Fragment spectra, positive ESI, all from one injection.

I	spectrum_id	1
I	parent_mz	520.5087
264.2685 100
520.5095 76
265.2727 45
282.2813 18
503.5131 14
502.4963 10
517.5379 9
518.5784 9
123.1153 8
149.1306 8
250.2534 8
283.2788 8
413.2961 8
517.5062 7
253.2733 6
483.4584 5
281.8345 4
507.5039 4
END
Composition C34H66NO2+; not identified further. Class: Sphingolipids. A better scan would help confirm this. Elutes at 13.9 min.
Peak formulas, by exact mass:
  520.5095 C34H66NO2+ (precursor)
  502.4963 C34H64NO+ (loss of H2O)
  264.2685 C18H34N+
  250.2534 C17H32N+

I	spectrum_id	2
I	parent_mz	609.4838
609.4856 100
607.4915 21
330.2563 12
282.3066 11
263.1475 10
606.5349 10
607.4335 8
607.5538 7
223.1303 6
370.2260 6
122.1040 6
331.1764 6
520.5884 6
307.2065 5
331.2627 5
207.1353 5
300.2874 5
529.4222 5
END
Ion formula probably C38H66NaO4+. This ion alone may not settle the call. Elutes at 13.9 min.

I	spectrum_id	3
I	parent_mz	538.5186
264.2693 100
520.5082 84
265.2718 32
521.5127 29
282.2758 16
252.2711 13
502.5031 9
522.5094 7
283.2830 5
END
C34H68NO3+; most likely C34H67NO3 as [M+H]+. No structure assigned. Class: Sphingolipids. A better scan would help confirm this. Elutes at 13.9 min.
Peak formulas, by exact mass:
  520.5082 C34H66NO2+ (loss of H2O)
  264.2693 C18H34N+

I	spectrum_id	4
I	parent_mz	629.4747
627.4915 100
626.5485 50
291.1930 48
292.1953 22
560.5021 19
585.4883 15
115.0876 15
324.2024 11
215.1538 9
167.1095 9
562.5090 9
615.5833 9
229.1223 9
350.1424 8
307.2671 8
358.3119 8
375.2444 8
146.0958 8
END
Low-mass fragments fit 146.0958 C10H12N+. Elutes at 13.9 min.

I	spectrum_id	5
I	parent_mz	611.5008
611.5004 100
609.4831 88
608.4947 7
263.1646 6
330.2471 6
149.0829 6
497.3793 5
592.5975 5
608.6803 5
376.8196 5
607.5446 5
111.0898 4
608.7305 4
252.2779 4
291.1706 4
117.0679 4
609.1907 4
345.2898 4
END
Ion formula probably C38H68NaO4+. Elutes at 14.0 min.

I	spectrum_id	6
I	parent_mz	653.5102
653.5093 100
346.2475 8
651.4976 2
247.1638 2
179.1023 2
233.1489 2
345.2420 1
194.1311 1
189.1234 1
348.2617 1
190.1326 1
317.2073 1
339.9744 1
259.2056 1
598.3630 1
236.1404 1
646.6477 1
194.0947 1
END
Ion formula probably C40H70NaO5+. This ion alone may not settle the call. Elutes at 14.0 min.

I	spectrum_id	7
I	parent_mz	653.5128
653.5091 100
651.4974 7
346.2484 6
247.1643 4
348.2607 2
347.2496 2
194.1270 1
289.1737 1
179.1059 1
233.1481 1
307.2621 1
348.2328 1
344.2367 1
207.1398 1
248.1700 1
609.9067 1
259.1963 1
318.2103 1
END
Ion formula probably C40H70NaO5+. This ion alone may not settle the call. Elutes at 13.9 min.

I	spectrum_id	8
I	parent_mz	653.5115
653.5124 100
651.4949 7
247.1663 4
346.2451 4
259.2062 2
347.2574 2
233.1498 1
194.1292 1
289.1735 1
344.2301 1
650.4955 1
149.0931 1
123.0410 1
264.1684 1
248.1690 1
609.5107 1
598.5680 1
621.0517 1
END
Ion formula probably C40H70NaO5+. This ion alone may not settle the call. Elutes at 13.9 min.

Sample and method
Organism or sample type: Mus musculus
Acquired on: maXis
Preparation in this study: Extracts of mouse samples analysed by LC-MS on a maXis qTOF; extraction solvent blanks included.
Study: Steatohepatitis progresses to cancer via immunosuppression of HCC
Tags: HCC, NAFLD, NASH
